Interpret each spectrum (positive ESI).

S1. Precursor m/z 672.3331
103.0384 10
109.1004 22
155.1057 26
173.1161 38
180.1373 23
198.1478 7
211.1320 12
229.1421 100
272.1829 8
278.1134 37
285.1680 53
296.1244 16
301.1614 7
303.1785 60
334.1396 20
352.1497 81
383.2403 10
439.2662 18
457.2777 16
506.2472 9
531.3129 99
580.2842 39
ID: C29H55NO14P+; most likely C29H54NO14P as [M+H]+. No structure assigned. Estimated probability 0.71. Eluted at 5.8 min.
Peaks:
- 103.0384 C4H7O3+
- 109.1004 C8H13+
- 155.1057 C9H15O2+
- 173.1161 C9H17O3+
- 180.1373 C11H18NO+
- 198.1478 C11H20NO2+
- 211.1320 C12H19O3+
- 229.1421 C12H21O4+
- 278.1134 C11H21NO5P+
- 285.1680 C15H25O5+
- 296.1244 C11H23NO6P+
- 303.1785 C15H27O6+
- 334.1396 C14H25NO6P+
- 352.1497 C14H27NO7P+
- 383.2403 C21H35O6+
- 439.2662 C24H39O7+
- 457.2777 C24H41O8+
- 506.2472 C23H41NO9P+ (C6H14O5 lost)
- 531.3129 C27H47O10+ (C2H8NO4P lost)
- 580.2842 C26H47NO11P+ (C3H8O3 lost)

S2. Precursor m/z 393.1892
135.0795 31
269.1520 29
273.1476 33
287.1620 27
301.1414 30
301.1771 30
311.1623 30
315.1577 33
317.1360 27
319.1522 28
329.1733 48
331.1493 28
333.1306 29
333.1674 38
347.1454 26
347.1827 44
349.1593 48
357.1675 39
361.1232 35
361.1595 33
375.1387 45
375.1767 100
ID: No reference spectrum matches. No formula scored well. Precursor loses H2O to 375.1767, 2 H2O to 357.1675, CH2O2 to 347.1827, CH2O2 + H2O to 329.1733. By mass alone: 135.0795 C9H11O+. Eluted at 6.1 min.

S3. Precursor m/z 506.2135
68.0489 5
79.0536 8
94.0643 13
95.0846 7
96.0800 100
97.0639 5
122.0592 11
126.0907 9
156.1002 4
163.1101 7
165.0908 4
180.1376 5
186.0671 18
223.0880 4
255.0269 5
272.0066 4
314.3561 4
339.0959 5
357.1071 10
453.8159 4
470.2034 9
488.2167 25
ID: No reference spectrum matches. No formula scored well. By mass alone: 126.0907 C7H12NO+, 122.0592 C7H8NO+, 96.0800 C6H10N+, 95.0846 C7H11+, 94.0643 C6H8N+, 79.0536 C6H7+, 68.0489 C4H6N+. Eluted at 5.9 min.

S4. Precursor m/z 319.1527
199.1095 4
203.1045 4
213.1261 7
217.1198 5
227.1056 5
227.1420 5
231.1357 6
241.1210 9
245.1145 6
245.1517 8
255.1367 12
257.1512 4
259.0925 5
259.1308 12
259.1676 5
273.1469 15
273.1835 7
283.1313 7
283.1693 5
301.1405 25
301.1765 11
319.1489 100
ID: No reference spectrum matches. No formula scored well. Precursor loses H2O to 301.1405, CH2O2 to 273.1469, C2H4O2 to 259.1308, CH2O2 + H2O to 255.1367. Eluted at 6.1 min.

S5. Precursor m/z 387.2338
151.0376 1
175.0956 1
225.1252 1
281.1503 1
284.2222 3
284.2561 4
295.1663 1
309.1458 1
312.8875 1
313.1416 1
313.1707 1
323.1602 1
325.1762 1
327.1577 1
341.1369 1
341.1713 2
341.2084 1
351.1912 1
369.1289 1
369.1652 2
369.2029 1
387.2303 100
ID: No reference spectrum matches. No formula scored well. By mass alone: 151.0376 C8H7O3+. Eluted at 5.9 min.

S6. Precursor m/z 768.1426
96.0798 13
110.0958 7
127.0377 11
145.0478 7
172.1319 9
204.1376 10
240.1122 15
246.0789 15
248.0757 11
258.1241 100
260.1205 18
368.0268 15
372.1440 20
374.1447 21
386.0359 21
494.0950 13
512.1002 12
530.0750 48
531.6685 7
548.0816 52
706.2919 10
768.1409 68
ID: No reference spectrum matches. No formula scored well. By mass alone: 172.1319 C9H18NO2+, 127.0377 C6H7O3+, 110.0958 C7H12N+, 96.0798 C6H10N+. Eluted at 6.1 min.

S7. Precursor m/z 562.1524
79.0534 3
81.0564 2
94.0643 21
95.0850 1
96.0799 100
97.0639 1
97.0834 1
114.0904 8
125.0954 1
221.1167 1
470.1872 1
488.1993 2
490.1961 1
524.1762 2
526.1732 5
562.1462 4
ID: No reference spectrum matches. No formula scored well. By mass alone: 114.0904 C6H12NO+, 96.0799 C6H10N+, 94.0643 C6H8N+. Eluted at 5.9 min.

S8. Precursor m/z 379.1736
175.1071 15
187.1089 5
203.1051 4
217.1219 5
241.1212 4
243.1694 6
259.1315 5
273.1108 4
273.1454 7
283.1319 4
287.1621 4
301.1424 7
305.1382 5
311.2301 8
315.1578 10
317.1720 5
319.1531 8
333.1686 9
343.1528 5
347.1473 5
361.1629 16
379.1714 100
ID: C20H27O7+; most likely C20H26O7 as [M+H]+. No structure assigned. Estimated probability 0.87. Eluted at 6.1 min.
Peaks:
- 203.1051 C13H15O2+ (C7H12O5 lost)
- 217.1219 C14H17O2+ (C6H10O5 lost)
- 241.1212 C16H17O2+ (C4H10O5 lost)
- 259.1315 C16H19O3+ (C4H8O4 lost)
- 273.1108 C16H17O4+ (C4H10O3 lost)
- 283.1319 C18H19O3+ (C2H8O4 lost)
- 287.1621 C18H23O3+ (C2H4O4 lost)
- 301.1424 C18H21O4+ (C2H6O3 lost)
- 315.1578 C19H23O4+ (CH2O2 + H2O lost)
- 317.1720 C19H25O4+ (CH2O3 lost)
- 333.1686 C19H25O5+ (CH2O2 lost)
- 343.1528 C20H23O5+ (2 H2O lost)
- 347.1473 C19H23O6+ (CH4O lost)
- 361.1629 C20H25O6+ (H2O lost)
- 379.1714 precursor

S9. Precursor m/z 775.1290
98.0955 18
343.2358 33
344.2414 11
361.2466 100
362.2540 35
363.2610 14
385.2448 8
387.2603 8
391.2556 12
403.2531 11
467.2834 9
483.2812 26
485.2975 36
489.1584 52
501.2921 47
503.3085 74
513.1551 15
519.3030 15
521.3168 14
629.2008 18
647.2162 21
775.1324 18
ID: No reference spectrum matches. No formula scored well. By mass alone: 98.0955 C6H12N+. Eluted at 6.0 min.

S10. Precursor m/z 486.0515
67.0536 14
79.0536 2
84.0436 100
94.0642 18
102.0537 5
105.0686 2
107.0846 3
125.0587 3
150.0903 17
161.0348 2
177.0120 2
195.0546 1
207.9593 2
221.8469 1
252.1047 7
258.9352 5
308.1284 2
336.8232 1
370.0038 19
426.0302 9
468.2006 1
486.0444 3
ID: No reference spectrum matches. No formula scored well. By mass alone: 150.0903 C9H12NO+, 94.0642 C6H8N+, 84.0436 C4H6NO+, 67.0536 C5H7+. Eluted at 5.9 min.

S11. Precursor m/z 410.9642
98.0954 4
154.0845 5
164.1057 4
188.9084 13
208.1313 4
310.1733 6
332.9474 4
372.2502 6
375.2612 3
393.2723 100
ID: Likely inorganic or metal-containing ion. This scan alone may not settle the call. Estimated probability 0.78. Eluted at 5.7 min.

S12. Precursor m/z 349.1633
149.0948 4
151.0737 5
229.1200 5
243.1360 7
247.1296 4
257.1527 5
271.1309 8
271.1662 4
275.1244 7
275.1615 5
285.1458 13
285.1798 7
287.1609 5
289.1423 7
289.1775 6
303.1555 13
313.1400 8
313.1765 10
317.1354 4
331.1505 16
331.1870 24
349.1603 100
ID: C19H25O6+; most likely C19H24O6 as [M+H]+. No structure assigned. Estimated probability 0.85. Eluted at 6.0 min.
Peaks:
- 149.0948 C10H13O+
- 151.0737 C9H11O2+ (C10H14O4 lost)
- 229.1200 C15H17O2+ (C4H8O4 lost)
- 243.1360 C16H19O2+ (C3H6O4 lost)
- 257.1527 C17H21O2+ (C2H4O4 lost)
- 271.1309 C17H19O3+ (C2H6O3 lost)
- 275.1615 C17H23O3+ (C2H2O3 lost)
- 285.1458 C18H21O3+ (CH2O2 + H2O lost)
- 289.1423 C17H21O4+ (C2H4O2 lost)
- 317.1354 C18H21O5+ (CH4O lost)
- 349.1603 precursor

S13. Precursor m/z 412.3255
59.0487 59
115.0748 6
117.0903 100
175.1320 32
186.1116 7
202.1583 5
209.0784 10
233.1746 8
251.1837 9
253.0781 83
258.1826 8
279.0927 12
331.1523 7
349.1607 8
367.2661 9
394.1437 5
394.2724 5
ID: Tentative composition C20H46NO7+. Estimated probability 0.51. Eluted at 5.8 min.
Peaks:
- 59.0487 C3H7O+
- 115.0748 C6H11O2+
- 117.0903 C6H13O2+
- 175.1320 C9H19O3+
- 186.1116 C9H16NO3+
- 202.1583 C14H20N+
- 251.1837 C12H27O5+ (C8H19NO2 lost)
- 367.2661 C18H39O7+ (C2H7N lost)

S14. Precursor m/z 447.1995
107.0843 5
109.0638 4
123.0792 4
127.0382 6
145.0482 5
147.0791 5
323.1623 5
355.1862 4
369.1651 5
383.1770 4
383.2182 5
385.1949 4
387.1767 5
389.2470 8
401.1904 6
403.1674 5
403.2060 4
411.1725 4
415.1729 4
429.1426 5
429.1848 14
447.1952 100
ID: The ion is C24H31O8+. Eluted at 6.1 min.

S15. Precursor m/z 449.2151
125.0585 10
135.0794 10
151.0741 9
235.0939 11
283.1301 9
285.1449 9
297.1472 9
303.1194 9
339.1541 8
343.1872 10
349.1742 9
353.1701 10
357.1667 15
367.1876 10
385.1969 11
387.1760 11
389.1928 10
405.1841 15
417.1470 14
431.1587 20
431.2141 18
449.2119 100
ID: Tentative composition C24H33O8+. Estimated probability 0.66. Eluted at 6.0 min.
Peaks:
- 125.0585 C7H9O2+
- 135.0794 C9H11O+
- 151.0741 C9H11O2+
- 283.1301 C18H19O3+ (C6H14O5 lost)
- 297.1472 C19H21O3+ (C5H12O5 lost)
- 343.1872 C21H27O4+ (C3H6O4 lost)
- 357.1667 C21H25O5+ (C3H8O3 lost)
- 367.1876 C23H27O4+ (CH6O4 lost)
- 389.1928 C22H29O6+ (C2H4O2 lost)
- 449.2119 precursor

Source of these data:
Source given for the study: environmental samples
Acquired on: LTQ Orbitrap Elite
Sample: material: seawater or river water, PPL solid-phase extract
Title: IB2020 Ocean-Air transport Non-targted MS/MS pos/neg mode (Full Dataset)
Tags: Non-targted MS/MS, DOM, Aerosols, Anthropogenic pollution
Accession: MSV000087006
